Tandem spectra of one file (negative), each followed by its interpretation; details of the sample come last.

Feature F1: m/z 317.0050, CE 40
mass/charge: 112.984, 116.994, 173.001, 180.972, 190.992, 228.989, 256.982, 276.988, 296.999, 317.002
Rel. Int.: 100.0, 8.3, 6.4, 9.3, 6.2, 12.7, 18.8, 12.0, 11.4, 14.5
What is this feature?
No annotation. The spectrum may be mixed. Retention 359 s.

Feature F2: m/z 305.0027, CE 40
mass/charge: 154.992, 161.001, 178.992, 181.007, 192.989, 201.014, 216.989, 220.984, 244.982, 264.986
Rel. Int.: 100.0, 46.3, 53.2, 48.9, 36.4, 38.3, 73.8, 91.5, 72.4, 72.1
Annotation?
Mass differences fit C2H4O2 to 244.982. The spectrum may be mixed. Retention 359 s.

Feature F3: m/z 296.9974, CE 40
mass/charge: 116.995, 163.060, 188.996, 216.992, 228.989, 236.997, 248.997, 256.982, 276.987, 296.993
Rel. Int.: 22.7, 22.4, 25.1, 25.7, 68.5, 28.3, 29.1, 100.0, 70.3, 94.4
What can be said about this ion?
Unknown. The spectrum may be mixed. Retention 357 s.

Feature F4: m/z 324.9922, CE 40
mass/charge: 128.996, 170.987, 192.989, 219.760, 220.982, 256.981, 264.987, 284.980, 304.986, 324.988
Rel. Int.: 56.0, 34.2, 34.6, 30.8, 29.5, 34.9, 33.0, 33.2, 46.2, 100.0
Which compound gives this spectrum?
Likely metal adduct ion. A better scan would help confirm this. (p = 0.72). Retention 359 s.

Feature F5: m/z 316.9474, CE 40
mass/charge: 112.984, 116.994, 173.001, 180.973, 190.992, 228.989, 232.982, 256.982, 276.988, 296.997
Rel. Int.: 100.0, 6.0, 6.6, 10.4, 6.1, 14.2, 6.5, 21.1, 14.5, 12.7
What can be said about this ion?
Likely salt cluster ion: C5HO6F6Na2-. (p = 0.86) The spectrum may be mixed. Retention 359 s.

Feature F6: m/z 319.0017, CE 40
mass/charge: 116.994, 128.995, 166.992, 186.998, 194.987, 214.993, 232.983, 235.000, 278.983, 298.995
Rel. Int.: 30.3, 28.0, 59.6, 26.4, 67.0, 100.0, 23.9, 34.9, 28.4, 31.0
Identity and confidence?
Ranked ion formulas (unconfirmed): C11H6F3N2O4S- (score 0.20, explains 100%). Mass differences fit HF to 298.995. The spectrum may be mixed. Retention 358 s.

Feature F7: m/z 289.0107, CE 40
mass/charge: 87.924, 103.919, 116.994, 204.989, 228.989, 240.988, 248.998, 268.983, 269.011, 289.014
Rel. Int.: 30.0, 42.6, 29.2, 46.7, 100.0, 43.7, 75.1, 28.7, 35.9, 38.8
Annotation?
Mass differences fit C2H4O2 to 228.989. The spectrum may be mixed. Retention 358 s.

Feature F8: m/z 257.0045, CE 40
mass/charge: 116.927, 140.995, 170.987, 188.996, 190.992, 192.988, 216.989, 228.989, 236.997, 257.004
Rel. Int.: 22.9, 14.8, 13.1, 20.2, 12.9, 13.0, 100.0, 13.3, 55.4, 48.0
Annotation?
Mass differences fit HF to 236.997. The spectrum may be mixed. Retention 358 s.

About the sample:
Source: Edwardsiella tarda
MS platform: Agilent 6470A
Sample metadata: medium: M9 minimal medium; strain: ATCC 15947; material: Bacterial cells; time: 5 h; treatment: exogenous L-arginine; chromatography: Normal phase; Agilent ZORBAX Eclipse Plus C18 (100 x 2.1 mm, 3.5 µm)
Study: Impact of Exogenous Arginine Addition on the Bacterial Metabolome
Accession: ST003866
